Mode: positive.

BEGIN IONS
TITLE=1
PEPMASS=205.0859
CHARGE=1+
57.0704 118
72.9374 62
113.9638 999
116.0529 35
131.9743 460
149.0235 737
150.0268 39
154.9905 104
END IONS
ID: The ion is C12H13O3+. Much of the strong signal is not assigned to this ion. Retention time: 408 s.

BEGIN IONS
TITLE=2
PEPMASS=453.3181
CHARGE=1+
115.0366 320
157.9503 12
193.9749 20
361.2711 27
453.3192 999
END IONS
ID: C24H46NaO6+; most likely C24H46O6 as [M+Na]+. No structure assigned. Retention time: 394 s.
Peak formulas, by exact mass: 115.0366 C3H8NaO3+ | 361.2711 C21H38NaO3+ | 453.3192 precursor

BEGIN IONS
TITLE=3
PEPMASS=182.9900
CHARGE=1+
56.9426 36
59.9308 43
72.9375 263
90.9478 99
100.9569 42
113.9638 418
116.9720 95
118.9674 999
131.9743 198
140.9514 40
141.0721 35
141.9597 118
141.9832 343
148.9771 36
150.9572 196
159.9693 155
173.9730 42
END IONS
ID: Reads as inorganic or metal-containing ion. Retention time: 387 s.

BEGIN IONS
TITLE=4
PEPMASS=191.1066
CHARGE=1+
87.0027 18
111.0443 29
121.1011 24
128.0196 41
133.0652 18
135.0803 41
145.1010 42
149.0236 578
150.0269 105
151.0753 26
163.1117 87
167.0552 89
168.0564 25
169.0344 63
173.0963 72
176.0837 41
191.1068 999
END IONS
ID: The ion is C12H15O2+. A better scan would help confirm this. Retention time: 409 s.

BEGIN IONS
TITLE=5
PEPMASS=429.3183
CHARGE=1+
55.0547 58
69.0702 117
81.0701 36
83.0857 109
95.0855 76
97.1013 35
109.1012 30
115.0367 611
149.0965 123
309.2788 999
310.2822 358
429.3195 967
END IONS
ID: The ion is C22H46NaO6+. A better scan would help confirm this. Retention time: 408 s.
Peak formulas, by exact mass: 55.0547 C4H7+ | 69.0702 C5H9+ | 83.0857 C6H11+ | 95.0855 C7H11+ | 115.0367 C3H8NaO3+ | 149.0965 C10H13O+ | 309.2788 C20H37O2+ | 429.3195 precursor

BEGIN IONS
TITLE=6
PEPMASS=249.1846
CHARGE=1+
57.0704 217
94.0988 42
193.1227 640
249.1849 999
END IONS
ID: C16H25O2+; most likely C16H24O2 as [M+H]+. No structure assigned. Retention time: 381 s.
Structure candidates for C16H24O2 [M+H]+, most likely first: 0.49 3',5'-Bis(tert-butyl)-4'-hydroxyacetophenone, CC(=O)c1cc(C(C)(C)C)c(O)c(C(C)(C)C)c1 | 0.18 4-tert-butyl-3-methoxy-2-(3-methylbut-2-enyl)phenol, COc1c(C(C)(C)C)ccc(O)c1CC=C(C)C | 0.04 1-(3,5-ditert-butyl-2-hydroxyphenyl)ethanone, CC(=O)c1cc(C(C)(C)C)cc(C(C)(C)C)c1O | 0.29 not listed
Peak formulas, by exact mass: 57.0704 C4H9+ | 193.1227 C12H17O2+ | 249.1849 precursor

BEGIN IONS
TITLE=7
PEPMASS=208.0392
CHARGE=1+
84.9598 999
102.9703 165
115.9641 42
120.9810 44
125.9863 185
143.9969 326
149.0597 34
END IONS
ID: Reads as calcium adduct ion (CaC7H10N3O2+). Retention time: 398 s.

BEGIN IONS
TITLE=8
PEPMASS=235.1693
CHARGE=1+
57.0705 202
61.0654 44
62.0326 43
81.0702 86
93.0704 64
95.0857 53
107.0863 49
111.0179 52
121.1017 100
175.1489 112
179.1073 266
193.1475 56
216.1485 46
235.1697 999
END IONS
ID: C15H23O2+; most likely C15H22O2 as [M+H]+. No structure assigned. Retention time: 403 s.
Structure candidates for C15H22O2 [M+H]+, most likely first: 0.44 3,5-Ditert-butyl-4-hydroxybenzaldehyde, CC(C)(C)c1cc(C=O)cc(C(C)(C)C)c1O | 0.16 3,5-Di-tert-butylsalicylaldehyde, CC(C)(C)c1cc(C=O)c(O)c(C(C)(C)C)c1 | 0.03 3,5-Di-tert-butylbenzoic acid, CC(C)(C)c1cc(C(=O)O)cc(C(C)(C)C)c1 | 0.37 not listed
Peak formulas, by exact mass: 57.0705 C4H9+ | 61.0654 C3H9O+ | 81.0702 C6H9+ | 93.0704 C7H9+ | 95.0857 C7H11+ | 107.0863 C8H11+ | 121.1017 C9H13+ | 175.1489 C13H19+ | 179.1073 C11H15O2+ | 235.1697 precursor

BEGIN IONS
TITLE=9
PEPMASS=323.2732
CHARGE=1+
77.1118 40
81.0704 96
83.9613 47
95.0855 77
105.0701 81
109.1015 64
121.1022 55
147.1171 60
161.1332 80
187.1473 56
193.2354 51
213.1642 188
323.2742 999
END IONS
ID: Best ion formula, uncertain: C24H35+. Retention time: 396 s.
Peak formulas, by exact mass: 81.0704 C6H9+ | 95.0855 C7H11+ | 105.0701 C8H9+ | 109.1015 C8H13+ | 121.1022 C9H13+ | 147.1171 C11H15+ | 161.1332 C12H17+ | 187.1473 C14H19+ | 213.1642 C16H21+ | 323.2742 precursor

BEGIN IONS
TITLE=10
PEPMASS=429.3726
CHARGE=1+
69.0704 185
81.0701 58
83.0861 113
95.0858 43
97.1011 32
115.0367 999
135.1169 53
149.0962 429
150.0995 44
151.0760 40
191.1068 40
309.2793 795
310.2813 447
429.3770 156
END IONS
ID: Small ions: 149.0962 C10H13O+, 135.1169 C10H15+, 83.0861 C6H11+, 81.0701 C6H9+, 69.0704 C5H9+. Retention time: 407 s.

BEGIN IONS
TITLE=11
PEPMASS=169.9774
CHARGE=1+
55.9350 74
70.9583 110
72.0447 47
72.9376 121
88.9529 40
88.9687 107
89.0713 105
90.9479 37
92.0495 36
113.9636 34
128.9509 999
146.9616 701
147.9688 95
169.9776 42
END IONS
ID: Reads as inorganic or metal-containing ion. Retention time: 414 s.

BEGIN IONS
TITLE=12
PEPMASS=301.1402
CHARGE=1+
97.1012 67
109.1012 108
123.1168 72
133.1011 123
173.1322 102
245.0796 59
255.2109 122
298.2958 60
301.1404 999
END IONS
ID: C16H22NaO4+; most likely C16H22O4 as [M+Na]+. No structure assigned. Retention time: 404 s.
Structure candidates for C16H22O4 [M+Na]+, most likely first: 0.30 Dibutyl phthalate, CCCCOC(=O)c1ccccc1C(=O)OCCCC | 0.70 not listed
Peak formulas, by exact mass: 97.1012 C7H13+ | 109.1012 C8H13+ | 123.1168 C9H15+ | 133.1011 C10H13+ | 173.1322 C13H17+ | 245.0796 C12H14NaO4+ | 301.1404 precursor

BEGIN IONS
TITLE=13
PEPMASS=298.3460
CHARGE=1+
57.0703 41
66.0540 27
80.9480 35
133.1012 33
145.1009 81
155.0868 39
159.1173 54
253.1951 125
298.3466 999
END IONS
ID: Best ion formula, uncertain: C20H44N+. A better scan would help confirm this. Retention time: 400 s.

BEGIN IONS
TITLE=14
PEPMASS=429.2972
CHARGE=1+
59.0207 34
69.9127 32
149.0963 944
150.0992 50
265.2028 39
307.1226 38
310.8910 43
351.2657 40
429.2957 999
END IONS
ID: Small ions: 149.0963 C10H13O+. Retention time: 403 s.

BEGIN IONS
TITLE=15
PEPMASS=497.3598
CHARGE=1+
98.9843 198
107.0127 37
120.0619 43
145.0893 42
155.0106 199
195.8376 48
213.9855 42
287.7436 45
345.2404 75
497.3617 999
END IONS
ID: Best ion formula, uncertain: C30H50NaO4+. A better scan would help confirm this. Retention time: 412 s.
Structure candidates for C30H50O4 [M+Na]+, most likely first: 0.28 Bryodulcosigenin, CC(CCC(O)C(C)(C)O)C1CCC2(C)C3CC=C4C(CCC(O)C4(C)C)C3(C)C(=O)CC12C | 0.72 not listed
Peak formulas, by exact mass: 345.2404 C20H34NaO3+ | 497.3617 precursor

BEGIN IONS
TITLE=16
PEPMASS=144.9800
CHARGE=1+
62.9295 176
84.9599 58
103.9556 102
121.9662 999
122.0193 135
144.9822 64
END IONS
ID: Reads as inorganic or metal-containing ion. Retention time: 384 s.

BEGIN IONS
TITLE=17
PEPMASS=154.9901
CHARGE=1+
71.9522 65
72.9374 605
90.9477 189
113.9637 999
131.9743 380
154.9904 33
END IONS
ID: Reads as inorganic or metal-containing ion. Retention time: 397 s.

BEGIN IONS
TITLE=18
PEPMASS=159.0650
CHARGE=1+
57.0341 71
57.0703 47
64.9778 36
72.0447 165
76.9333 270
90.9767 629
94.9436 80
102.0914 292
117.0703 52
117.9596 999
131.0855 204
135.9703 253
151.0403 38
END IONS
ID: Reads as inorganic or metal-containing ion. Retention time: 404 s.

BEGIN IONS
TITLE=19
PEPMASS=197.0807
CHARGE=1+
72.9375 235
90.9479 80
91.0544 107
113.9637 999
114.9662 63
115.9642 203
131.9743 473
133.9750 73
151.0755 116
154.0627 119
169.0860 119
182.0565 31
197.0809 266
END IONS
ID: C10H13O4+; most likely C10H12O4 as [M+H]+. No structure assigned. Much of the strong signal is not assigned to this ion. Retention time: 395 s.

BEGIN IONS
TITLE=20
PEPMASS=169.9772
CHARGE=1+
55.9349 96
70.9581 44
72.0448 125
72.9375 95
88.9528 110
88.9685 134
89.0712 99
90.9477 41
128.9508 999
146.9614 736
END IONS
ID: Reads as inorganic or metal-containing ion. Retention time: 383 s.

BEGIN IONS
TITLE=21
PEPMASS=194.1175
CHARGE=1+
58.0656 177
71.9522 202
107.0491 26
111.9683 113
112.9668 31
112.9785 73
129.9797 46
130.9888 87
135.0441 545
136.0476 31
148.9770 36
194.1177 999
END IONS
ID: C11H16NO2+; most likely C11H16NO2 as [M]+. No structure assigned. Retention time: 386 s.
Structure candidates for C11H16NO2 [M]+, most likely first: 0.48 (4-carboxyphenyl)methyl-trimethylazanium, C[N+](C)(C)Cc1ccc(C(=O)O)cc1 | 0.03 (3-carboxyphenyl)methyl-trimethylazanium, C[N+](C)(C)Cc1cccc(C(=O)O)c1 | 0.49 not listed
Peak formulas, by exact mass: 58.0656 C3H8N+ | 107.0491 C7H7O+ | 135.0441 C8H7O2+ | 194.1177 precursor

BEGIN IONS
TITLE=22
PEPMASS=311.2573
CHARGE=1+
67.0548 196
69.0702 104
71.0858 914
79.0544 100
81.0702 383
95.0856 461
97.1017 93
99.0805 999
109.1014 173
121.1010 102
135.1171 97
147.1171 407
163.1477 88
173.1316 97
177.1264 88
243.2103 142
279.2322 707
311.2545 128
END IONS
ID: Tentatively the lipid FA 18:2;O methyl ester (C19H34O3, [M+H]+). Retention time: 395 s.
Peak formulas, by exact mass: 67.0548 C5H7+ | 69.0702 C5H9+ | 71.0858 C5H11+ | 79.0544 C6H7+ | 81.0702 C6H9+ | 95.0856 C7H11+ | 97.1017 C7H13+ | 99.0805 C6H11O+ | 109.1014 C8H13+ | 121.1010 C9H13+ | 135.1171 C10H15+ | 147.1171 C11H15+ | 163.1477 C12H19+ | 243.2103 C18H27+ | 279.2322 C18H31O2+

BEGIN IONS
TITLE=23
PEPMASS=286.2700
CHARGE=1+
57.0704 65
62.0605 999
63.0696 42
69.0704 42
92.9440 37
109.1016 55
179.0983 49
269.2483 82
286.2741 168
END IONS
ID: Small ions: 62.0605 C2H8NO+, 57.0704 C4H9+. Retention time: 406 s.

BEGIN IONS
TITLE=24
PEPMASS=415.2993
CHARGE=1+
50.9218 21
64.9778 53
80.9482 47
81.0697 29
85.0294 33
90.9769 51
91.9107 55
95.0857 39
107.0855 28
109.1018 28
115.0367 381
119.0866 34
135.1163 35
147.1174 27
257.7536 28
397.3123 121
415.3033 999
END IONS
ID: Small ions: 147.1174 C11H15+, 135.1163 C10H15+, 109.1018 C8H13+, 107.0855 C8H11+, 95.0857 C7H11+, 81.0697 C6H9+. Retention time: 382 s.

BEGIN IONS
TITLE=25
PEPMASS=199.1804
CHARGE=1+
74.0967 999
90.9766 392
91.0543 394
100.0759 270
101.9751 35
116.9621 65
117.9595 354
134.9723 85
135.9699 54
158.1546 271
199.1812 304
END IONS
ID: Best ion formula, uncertain: C11H23N2O+. Class: Organic carbonic acids and derivatives. Retention time: 399 s.
Structure candidates for C11H22N2O [M+H]+, most likely first: 0.49 3-cyclohexyl-1,1-diethylurea, CCN(CC)C(=O)NC1CCCCC1 | 0.51 not listed
Peak formulas, by exact mass: 74.0967 C4H12N+ | 91.0543 C7H7+ | 100.0759 C5H10NO+ | 158.1546 C9H20NO+ | 199.1812 precursor

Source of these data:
Organism or sample type: Rattus norvegicus
Instrument: Q Exactive
Preparation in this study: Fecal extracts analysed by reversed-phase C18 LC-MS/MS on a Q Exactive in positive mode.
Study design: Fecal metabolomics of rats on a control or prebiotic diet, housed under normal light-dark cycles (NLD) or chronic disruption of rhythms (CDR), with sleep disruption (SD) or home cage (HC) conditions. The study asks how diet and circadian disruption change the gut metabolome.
Treatment: prebiotic diet
Material: feces
Setting: chronic disruption of rhythms
Project: ONR Primary - Rat - fecal
MassIVE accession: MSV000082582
